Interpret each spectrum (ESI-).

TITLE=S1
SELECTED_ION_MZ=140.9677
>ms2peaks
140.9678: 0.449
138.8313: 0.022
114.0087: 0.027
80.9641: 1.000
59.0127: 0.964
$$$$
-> Ion formula probably C2H5O3S2-. A better scan would help confirm this. The spectrum may be mixed. It comes off at 87 s. Collision energy 30.
Structure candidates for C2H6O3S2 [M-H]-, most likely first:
- 2-Mercaptoethanesulfonic acid, O=S(=O)(O)CCS: 0.35
- other: 0.65
Fragment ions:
- 140.9678 C2H5O3S2- (precursor)
- 80.9641 HO3S-
- 59.0127 C2H3O2-

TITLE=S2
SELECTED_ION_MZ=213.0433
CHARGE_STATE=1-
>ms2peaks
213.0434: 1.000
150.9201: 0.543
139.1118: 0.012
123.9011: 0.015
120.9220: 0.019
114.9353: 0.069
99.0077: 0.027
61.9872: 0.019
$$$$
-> Reads as inorganic or metal-containing ion. It comes off at 96 s. Collision energy 30.

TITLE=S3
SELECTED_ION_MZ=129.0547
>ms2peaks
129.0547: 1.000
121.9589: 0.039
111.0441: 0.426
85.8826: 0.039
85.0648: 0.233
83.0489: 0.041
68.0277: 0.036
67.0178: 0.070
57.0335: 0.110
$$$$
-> Neutral losses: H2O to 111.0441, CO2 to 85.0648. It comes off at 126 s. Collision energy 30.

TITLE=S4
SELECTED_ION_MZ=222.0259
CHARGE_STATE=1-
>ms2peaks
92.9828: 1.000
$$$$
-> Tentatively 2-acetamido-3-(methylsulfanylmethylsulfanyl)propanoic acid, CSCSCC(NC(C)=O)C(=O)O or a related isomer (C7H13NO3S2, [M-H]-). Class: Carboxylic acids and derivatives. It comes off at 134 s. Collision energy 30.
Structure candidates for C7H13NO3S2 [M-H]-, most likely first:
- 2-acetamido-3-(methylsulfanylmethylsulfanyl)propanoic acid, CSCSCC(NC(C)=O)C(=O)O: 0.36
- other: 0.64
Fragment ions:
- 92.9828 C2H5S2-

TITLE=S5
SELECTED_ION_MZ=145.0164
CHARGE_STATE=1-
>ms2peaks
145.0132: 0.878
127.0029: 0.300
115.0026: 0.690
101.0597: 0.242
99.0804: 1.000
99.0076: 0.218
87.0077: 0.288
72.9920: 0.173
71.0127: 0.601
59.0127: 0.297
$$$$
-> Ion C5H5O5-, likely [M-H]- of C5H6O5; structure open. The spectrum may be mixed. It comes off at 135 s. Collision energy 30.
Fragment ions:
- 145.0132 C5H5O5- (precursor)
- 127.0029 C5H3O4-
- 115.0026 C4H3O4-
- 99.0076 C4H3O3-
- 87.0077 C3H3O3-
- 72.9920 C2HO3-
- 71.0127 C3H3O2-
- 59.0127 C2H3O2-

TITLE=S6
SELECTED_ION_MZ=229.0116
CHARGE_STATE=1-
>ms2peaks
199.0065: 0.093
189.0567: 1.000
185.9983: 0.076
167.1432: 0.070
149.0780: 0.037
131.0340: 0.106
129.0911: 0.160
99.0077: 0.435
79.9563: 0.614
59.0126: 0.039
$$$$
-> Unassigned. The spectrum may be mixed. It comes off at 140 s. Collision energy 30.

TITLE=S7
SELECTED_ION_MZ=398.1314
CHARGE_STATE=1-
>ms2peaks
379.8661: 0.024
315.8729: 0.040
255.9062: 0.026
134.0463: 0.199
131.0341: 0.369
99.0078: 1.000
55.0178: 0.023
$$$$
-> No annotation. It comes off at 151 s. Collision energy 30.

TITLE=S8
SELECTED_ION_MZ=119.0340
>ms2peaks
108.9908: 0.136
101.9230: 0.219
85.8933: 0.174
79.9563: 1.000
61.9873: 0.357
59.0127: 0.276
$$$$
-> Neutral losses: C2H4O2 to 59.0127. It comes off at 178 s. Collision energy 30.

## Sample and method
Organism: Mus musculus
Acquired on: Thermo Q Exactive HF-X Orbitrap
Material: Liver
Genotype: wild type
Extract: acetonitrile/methanol/water 4/4/2
Treatment: fed (control)
Method: HILIC negative mode
Title: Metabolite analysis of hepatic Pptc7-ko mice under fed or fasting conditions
